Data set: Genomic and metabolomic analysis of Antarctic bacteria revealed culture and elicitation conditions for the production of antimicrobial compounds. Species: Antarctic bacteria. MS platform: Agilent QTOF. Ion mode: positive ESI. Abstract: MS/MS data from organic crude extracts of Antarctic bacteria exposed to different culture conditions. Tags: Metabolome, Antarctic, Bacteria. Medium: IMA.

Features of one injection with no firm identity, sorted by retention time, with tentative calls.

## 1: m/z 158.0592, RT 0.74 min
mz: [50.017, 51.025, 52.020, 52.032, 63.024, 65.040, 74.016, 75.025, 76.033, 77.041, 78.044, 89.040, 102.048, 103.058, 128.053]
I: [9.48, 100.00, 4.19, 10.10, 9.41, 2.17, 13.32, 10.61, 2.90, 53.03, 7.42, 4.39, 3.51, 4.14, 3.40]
Ion formula C10H8NO+; adduct and structure open. Another ion of the same compound would help confirm this. Some main peaks are unassigned, so the spectrum may be mixed.

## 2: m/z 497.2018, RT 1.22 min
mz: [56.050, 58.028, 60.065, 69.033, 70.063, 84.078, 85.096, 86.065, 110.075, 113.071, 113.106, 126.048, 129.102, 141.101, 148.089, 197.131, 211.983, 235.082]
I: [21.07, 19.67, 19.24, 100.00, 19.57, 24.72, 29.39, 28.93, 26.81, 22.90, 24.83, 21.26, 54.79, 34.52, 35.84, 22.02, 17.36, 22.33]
By mass alone: 113.106 C6H13N2+, 113.071 C5H9N2O+, 70.063 C4H8N+, 58.028 C2H4NO+, 56.050 C3H6N+. Commonly read as 70.063 (proline immonium), though other structures fit. No confident formula. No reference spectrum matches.

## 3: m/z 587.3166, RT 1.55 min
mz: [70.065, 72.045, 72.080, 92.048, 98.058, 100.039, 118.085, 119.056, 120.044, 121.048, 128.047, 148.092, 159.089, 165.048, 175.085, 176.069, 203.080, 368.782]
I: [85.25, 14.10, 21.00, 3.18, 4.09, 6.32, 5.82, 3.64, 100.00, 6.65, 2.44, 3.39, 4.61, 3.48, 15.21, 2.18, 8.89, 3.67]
By mass alone: 118.085 C5H12NO2+, 72.080 C4H10N+, 72.045 C3H6NO+, 70.065 C4H8N+. Commonly read as 70.065 (proline immonium), though other structures fit. No confident formula. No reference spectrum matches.
